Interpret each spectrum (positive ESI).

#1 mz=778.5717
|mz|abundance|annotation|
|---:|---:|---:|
|294.2382|3||
|361.2086|5||
|387.2229|41||
|390.2355|1||
|392.2179|100|C18H35NO6P+|
|418.2230|27||
|510.1901|2||
|637.4669|6||
|734.4095|1||
|743.6149|1||
|760.4684|13||
-> Composition C45H81NO7P+; not identified further. Likely class: Glycerophospholipids. A better scan would help confirm this. Estimated probability 0.98. Retention time: 21.6 min.

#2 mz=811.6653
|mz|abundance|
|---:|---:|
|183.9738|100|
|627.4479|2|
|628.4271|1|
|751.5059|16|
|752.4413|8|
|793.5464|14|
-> Ion formula probably C47H92N2O6P+. A better scan would help confirm this. Retention time: 22.3 min.

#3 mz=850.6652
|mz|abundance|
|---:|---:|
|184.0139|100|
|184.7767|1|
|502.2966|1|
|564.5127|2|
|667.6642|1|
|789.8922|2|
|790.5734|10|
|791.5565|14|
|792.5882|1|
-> A weak lead: PC 42:3, C50H94NO8P, [M+H-H2O]+. A better scan would help confirm this. Estimated probability 0.66. Retention time: 22.8 min.

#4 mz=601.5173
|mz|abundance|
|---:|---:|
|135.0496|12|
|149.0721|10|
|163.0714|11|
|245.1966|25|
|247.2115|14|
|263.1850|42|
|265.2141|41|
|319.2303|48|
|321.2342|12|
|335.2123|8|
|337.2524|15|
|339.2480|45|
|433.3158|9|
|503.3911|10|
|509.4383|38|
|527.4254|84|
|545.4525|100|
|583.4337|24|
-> Ion formula probably C39H69O4+. A better scan would help confirm this. Some main peaks are unassigned, so the spectrum may be mixed. Retention time: 22.2 min.

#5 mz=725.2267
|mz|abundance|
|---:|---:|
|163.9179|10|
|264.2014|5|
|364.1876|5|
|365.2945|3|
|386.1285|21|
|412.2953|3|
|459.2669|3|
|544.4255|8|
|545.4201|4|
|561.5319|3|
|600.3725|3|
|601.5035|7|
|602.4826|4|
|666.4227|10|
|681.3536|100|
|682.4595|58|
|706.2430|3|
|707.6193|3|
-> Ion formula probably C33H41O18+. A better scan would help confirm this. Some main peaks are unassigned, so the spectrum may be mixed. Retention time: 21.5 min.

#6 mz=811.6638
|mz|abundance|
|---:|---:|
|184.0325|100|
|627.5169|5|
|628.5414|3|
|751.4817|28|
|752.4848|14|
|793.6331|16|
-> Composition C47H92N2O6P+; not identified further. A better scan would help confirm this. Retention time: 21.9 min.

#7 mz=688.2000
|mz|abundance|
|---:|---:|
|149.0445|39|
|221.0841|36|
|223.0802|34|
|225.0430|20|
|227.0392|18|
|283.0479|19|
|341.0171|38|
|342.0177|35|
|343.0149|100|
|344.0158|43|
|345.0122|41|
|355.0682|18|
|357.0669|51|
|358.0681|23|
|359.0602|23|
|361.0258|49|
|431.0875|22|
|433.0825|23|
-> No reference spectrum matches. Tentative formulas, best first: C36H34NO13+ 0.28. Retention time: 21.5 min.

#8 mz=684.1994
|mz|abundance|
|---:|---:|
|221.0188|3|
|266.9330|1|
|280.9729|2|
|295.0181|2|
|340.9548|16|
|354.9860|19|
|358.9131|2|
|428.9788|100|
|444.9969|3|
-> Reads as siloxane background ion. A better scan would help confirm this. Estimated probability 0.93. Retention time: 21.4 min.

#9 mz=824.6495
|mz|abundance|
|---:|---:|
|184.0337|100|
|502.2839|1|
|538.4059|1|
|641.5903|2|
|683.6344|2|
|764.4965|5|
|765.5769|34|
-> Ion formula probably C48H91NO7P+. A better scan would help confirm this. Retention time: 22.8 min.

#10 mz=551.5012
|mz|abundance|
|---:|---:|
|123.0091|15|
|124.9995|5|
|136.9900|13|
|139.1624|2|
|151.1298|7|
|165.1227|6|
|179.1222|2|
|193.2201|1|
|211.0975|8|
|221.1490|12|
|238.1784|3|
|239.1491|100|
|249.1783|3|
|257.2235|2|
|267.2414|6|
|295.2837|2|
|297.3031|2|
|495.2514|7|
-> Composition C35H67O4+; not identified further. A better scan would help confirm this. Retention time: 22.9 min.

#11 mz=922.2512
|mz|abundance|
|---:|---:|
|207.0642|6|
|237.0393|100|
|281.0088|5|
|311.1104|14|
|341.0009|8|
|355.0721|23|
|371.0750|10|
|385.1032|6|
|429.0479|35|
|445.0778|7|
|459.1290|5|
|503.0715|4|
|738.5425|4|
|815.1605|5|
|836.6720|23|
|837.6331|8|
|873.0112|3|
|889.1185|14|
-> Reads as siloxane background ion. A better scan would help confirm this. Estimated probability 0.93. Retention time: 22.9 min.

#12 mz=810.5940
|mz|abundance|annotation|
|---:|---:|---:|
|95.0851|2||
|109.1010|1||
|124.9996|2||
|146.9816|100|C2H5NaO4P+|
|184.0731|57||
|265.2522|3||
|267.2678|1||
|467.2527|6|C23H41NaO6P+|
|469.2681|2||
|506.3608|1||
|605.5497|49||
|606.5533|4||
|626.5717|2||
|627.5317|70||
|628.5363|6||
|751.5240|22|C41H77NaO8P+ (loss of C3H9N)|
|752.5287|2||
|810.5983|9|C44H86NNaO8P+ precursor|
-> Composition C44H86NNaO8P+; not identified further. A better scan would help confirm this. Estimated probability 0.93. Retention time: 21.7 min.

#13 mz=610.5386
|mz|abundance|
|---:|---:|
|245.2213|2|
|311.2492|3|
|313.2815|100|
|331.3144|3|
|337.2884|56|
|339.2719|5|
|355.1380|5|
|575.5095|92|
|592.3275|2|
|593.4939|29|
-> Ion formula probably C37H72NO5+. Some main peaks are unassigned, so the spectrum may be mixed. Retention time: 22.1 min.

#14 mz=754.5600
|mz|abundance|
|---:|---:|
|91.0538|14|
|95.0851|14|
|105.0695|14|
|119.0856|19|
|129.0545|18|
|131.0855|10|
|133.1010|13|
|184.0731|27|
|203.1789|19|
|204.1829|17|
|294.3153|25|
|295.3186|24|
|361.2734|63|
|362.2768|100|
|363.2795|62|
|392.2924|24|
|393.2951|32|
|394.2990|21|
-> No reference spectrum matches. No formula scored well. Low-mass fragments fit 133.1010 C10H13+, 131.0855 C10H11+, 119.0856 C9H11+, 105.0695 C8H9+, 95.0851 C7H11+, 91.0538 C7H7+. Retention time: 21.6 min.

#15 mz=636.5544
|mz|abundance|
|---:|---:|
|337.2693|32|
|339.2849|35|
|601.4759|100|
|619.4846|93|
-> Ion formula probably C39H74NO5+. Some main peaks are unassigned, so the spectrum may be mixed. Retention time: 22.2 min.

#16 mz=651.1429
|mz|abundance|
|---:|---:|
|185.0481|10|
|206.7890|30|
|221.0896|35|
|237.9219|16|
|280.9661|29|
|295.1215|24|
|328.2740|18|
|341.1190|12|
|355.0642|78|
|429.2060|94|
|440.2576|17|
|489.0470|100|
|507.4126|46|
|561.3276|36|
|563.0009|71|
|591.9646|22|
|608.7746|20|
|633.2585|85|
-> Reads as siloxane background ion. A better scan would help confirm this. Estimated probability 0.93. Retention time: 21.5 min.

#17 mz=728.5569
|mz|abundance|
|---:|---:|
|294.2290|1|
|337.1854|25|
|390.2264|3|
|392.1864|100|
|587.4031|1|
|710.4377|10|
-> Ion formula probably C41H79NO7P+. A better scan would help confirm this. Retention time: 21.8 min.

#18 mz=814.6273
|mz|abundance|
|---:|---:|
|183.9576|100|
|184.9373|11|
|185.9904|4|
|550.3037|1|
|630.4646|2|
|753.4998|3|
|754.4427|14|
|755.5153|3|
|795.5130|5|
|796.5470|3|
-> Ion formula probably C46H89NO8P+. A better scan would help confirm this. Some main peaks are unassigned, so the spectrum may be mixed. Retention time: 21.8 min.

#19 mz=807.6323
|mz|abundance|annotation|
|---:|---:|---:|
|146.9816|10|C2H5NaO4P+|
|584.5759|2||
|602.5866|2||
|624.5682|100||
|748.5602|42|C42H80NNaO6P+ (loss of C3H9N)|
|807.6351|4|C45H89N2NaO6P+ precursor|
-> A weak lead: SM 40:2;O2, C45H89N2O6P, [M+Na]+. Estimated probability 0.51. Retention time: 22.0 min.

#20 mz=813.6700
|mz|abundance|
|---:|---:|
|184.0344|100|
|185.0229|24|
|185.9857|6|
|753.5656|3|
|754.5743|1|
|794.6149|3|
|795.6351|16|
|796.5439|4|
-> Ion formula probably C47H92N2O6P+. The selected precursor is its M+2 isotope peak. Retention time: 22.2 min.

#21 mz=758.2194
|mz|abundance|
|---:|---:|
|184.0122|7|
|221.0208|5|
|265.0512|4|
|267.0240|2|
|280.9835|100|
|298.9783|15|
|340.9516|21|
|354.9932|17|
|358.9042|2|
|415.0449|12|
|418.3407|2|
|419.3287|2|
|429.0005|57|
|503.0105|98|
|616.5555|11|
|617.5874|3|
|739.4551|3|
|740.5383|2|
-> Reads as siloxane background ion. A better scan would help confirm this. Estimated probability 0.93. Retention time: 22.7 min.

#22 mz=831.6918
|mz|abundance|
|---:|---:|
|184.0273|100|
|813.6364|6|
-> Ion C47H96N2O7P+, likely [M+H]+ of C47H95N2O7P; structure open. A better scan would help confirm this. Estimated probability 0.79. Retention time: 22.3 min.

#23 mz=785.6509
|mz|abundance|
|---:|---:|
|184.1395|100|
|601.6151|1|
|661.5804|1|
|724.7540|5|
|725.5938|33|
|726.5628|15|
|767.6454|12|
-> Ion formula probably C45H90N2O6P+. Some main peaks are unassigned, so the spectrum may be mixed. Retention time: 22.3 min.

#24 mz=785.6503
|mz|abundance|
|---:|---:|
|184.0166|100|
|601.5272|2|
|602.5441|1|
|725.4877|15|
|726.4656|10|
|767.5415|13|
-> Ion formula probably C45H90N2O6P+. A better scan would help confirm this. Retention time: 21.7 min.

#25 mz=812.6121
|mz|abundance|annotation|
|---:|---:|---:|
|184.0213|39||
|184.9651|2||
|606.6341|1||
|627.5217|3||
|628.5176|17||
|629.5466|6|C41H73O4+|
|751.7281|14||
|752.5312|100|C43H77O8P+•|
|753.4803|34||
|794.7089|1||
-> Ion formula probably C46H87NO8P+. A better scan would help confirm this. Estimated probability 0.73. Retention time: 21.7 min.

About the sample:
Mass spectrometer: LTQ Velos ETD
Preparation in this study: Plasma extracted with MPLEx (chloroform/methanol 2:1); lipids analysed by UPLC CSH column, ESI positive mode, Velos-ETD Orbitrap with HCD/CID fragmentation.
Method: LC-MS/MS lipidomics, positive mode
Run type: pooled QC
Data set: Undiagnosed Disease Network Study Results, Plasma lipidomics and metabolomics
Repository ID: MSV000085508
